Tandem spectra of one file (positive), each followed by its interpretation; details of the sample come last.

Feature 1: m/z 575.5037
#1 81.0701: 733 <C6H9+>
#2 83.0865: 253 <C6H11+>
#3 85.1014: 226 <C6H13+>
#4 93.0709: 186 <C7H9+>
#5 95.0856: 836 <C7H11+>
#6 97.1014: 148 <C7H13+>
#7 107.0856: 127 <C8H11+>
#8 109.1014: 363 <C8H13+>
#9 121.1011: 126 <C9H13+>
#10 123.1169: 250 <C9H15+>
#11 239.2412: 112
#12 263.2415: 99
#13 447.3479: 137 <C28H47O4+>
#14 575.5055: 1000 <C37H67O4+ (precursor)>
ID: Ion formula probably C37H67O4+. This spectrum alone may not be enough to confirm it. Confidence 0.65. tR 6.8 min.

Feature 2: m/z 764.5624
#1 81.0710: 26
#2 89.0604: 9
#3 95.0865: 23 <C7H11+>
#4 102.0684: 9
#5 109.1020: 8 <C8H13+>
#6 117.0920: 14 <C6H13O2+>
#7 120.9678: 19
#8 348.2931: 17
#9 367.2470: 37
#10 368.2574: 18
#11 482.3087: 30 <C24H45NNaO7+>
#12 575.5065: 37
#13 576.5185: 17 <C33H70NO6+>
#14 764.5638: 1000 <C42H79NNaO9+ (precursor)>
ID: Ion formula probably C42H79NNaO9+. A better scan would help confirm this. Confidence 0.71. tR 6.9 min.

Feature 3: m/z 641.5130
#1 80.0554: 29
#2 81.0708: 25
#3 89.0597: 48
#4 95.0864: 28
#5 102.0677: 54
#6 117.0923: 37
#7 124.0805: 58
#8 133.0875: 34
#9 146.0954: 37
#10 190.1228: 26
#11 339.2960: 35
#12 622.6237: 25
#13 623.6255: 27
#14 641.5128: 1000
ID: Ion formula probably C39H70NaO5+. A better scan would help confirm this. tR 6.9 min.

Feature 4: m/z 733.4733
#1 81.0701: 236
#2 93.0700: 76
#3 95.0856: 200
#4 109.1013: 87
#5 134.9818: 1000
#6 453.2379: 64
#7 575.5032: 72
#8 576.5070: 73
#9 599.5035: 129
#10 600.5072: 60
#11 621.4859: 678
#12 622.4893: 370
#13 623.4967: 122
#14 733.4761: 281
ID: Low-mass fragments fit 109.1013 C8H13+, 95.0856 C7H11+, 93.0700 C7H9+, 81.0701 C6H9+. tR 6.9 min.

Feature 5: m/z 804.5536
#1 81.0700: 133 <C6H9+>
#2 86.0966: 417 <C5H12N+>
#3 95.0866: 128
#4 102.0689: 66
#5 109.1024: 60
#6 117.0927: 55
#7 146.9818: 1000 <C2H5NaO4P+>
#8 599.5043: 96
#9 621.4874: 409
#10 622.4865: 222
#11 623.5072: 49 <C41H67O4+>
#12 745.4795: 199 <C41H71NaO8P+ (loss of C3H9N)>
#13 746.4992: 107
#14 804.5466: 171 <C44H80NNaO8P+ (precursor)>
ID: Tentatively the lipid PC 36:4 (C44H80NO8P, [M+Na]+). Confidence 0.58. tR 6.9 min.

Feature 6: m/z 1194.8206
#1 107.0493: 209 <C7H7O+ hydroxybenzyl>
#2 163.1119: 381 <C11H15O+>
#3 205.1225: 116 <C13H17O2+>
#4 219.1746: 1000 <C15H23O+ (*Cc1cc(C(C)(C)C)c(O)c(C(C)(C)C)c1)>
#5 220.1780: 143
#6 563.2279: 570
#7 564.2317: 188
#8 619.2906: 246
#9 620.2935: 115
#10 675.3526: 206 <C40H51O9+>
#11 676.3555: 109
#12 729.2917: 171 <C41H45O12+>
#13 731.4149: 202 <C44H59O9+>
#14 732.4192: 105
ID: Likely Antioxidant 1010, CC(C)(C)c1cc(CCC(=O)OCC(COC(=O)CCc2cc(C(C)(C)C)c(O)c(C(C)(C)C)c2)(COC(=O)CCc2cc(C(C)(C)C)c(O)c(C(C)(C)C)c2)COC(=O)CCc2cc(C(C)(C)C)c(O)c(C(C)(C)C)c2)cc(C(C)(C)C)c1O (C73H108O12, [M+NH4]+). Confidence 0.83. tR 6.9 min.
Chance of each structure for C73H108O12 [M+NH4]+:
  Antioxidant 1010, CC(C)(C)c1cc(CCC(=O)OCC(COC(=O)CCc2cc(C(C)(C)C)c(O)c(C(C)(C)C)c2)(COC(=O)CCc2cc(C(C)(C)C)c(O)c(C(C)(C)C)c2)COC(=O)CCc2cc(C(C)(C)C)c(O)c(C(C)(C)C)c2)cc(C(C)(C)C)c1O 83%
  none of these 17%

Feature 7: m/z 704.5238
#1 79.0544: 83 <C6H7+>
#2 81.0701: 457 <C6H9+>
#3 83.0857: 158 <C6H11+>
#4 85.1013: 136 <C6H13+>
#5 93.0700: 104 <C7H9+>
#6 95.0856: 502 <C7H11+>
#7 97.1013: 106 <C7H13+>
#8 109.1013: 251 <C8H13+>
#9 121.1012: 76 <C9H13+>
#10 123.1169: 146 <C9H15+>
#11 169.0262: 155 <C4H10O5P+>
#12 575.5037: 1000 <C37H67O4+>
#13 576.5073: 507
#14 577.5121: 89
ID: Likely formula C38H71O8P ([M+NH4]+, ion C38H75NO8P+). Likely class: Glycerophospholipids. Confidence 0.97. tR 6.9 min.
Chance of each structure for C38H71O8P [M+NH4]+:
  CCCCCC=CCC=CCCCCCCCC(=O)OC(COC(=O)CCCCCCCCCCCCCCC)COP(=O)(O)OC 30%
  CCCCCC=CCC=CCCCCCCCC(=O)OCC(COP(=O)(O)OC)OC(=O)CCCCCCCCCCCCCCC (in silico) 4%
  none of these 66%

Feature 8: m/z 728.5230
#1 79.0544: 99 <C6H7+>
#2 81.0701: 467 <C6H9+>
#3 83.0857: 86 <C6H11+>
#4 93.0700: 140 <C7H9+>
#5 95.0856: 415 <C7H11+>
#6 107.0855: 99 <C8H11+>
#7 109.1013: 197 <C8H13+>
#8 121.1012: 103 <C9H13+>
#9 123.1169: 124 <C9H15+>
#10 169.0262: 133 <C4H10O5P+>
#11 575.5038: 210 <C37H67O4+>
#12 599.5036: 1000 <C39H67O4+>
#13 600.5068: 533
#14 601.5148: 194
ID: Likely CCCCCC=CCC=CCCCCCCCC(=O)OCC(COP(=O)(O)OC)OC(=O)CCCCCCCC=CCC=CCCCCC or a close isomer (C40H71O8P, [M+NH4]+). Confidence 0.72. tR 7.0 min.
Chance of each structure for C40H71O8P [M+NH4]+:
  CCCCCC=CCC=CCCCCCCCC(=O)OCC(COP(=O)(O)OC)OC(=O)CCCCCCCC=CCC=CCCCCC 72%
  CCC=CCC=CCC=CCCCCCCCCCC(=O)OC(COC(=O)CCCCCCCC=CCCCCCC)COP(=O)(O)OC 3%
  none of these 25%

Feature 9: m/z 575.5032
#1 79.0544: 138 <C6H7+>
#2 81.0701: 770 <C6H9+>
#3 83.0857: 275 <C6H11+>
#4 85.1013: 248 <C6H13+>
#5 93.0701: 201 <C7H9+>
#6 95.0856: 810 <C7H11+>
#7 97.1012: 163 <C7H13+>
#8 107.0856: 121 <C8H11+>
#9 109.1013: 392 <C8H13+>
#10 121.1013: 113 <C9H13+>
#11 123.1169: 243 <C9H15+>
#12 239.2405: 93
#13 447.3555: 93
#14 575.5056: 1000 <C37H67O4+ (precursor)>
ID: Ion formula probably C37H67O4+. tR 7.0 min.

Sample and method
Organism: Zea mays with Bacillus subtilis
MS platform: Q-Exactive
Preparation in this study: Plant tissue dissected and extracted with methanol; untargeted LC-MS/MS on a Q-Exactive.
This injection: treatment: Bacillus subtilis inoculation; extract: methanol; material: corn plant tissue
Title: Corn-Bacillus Interaction V
MassIVE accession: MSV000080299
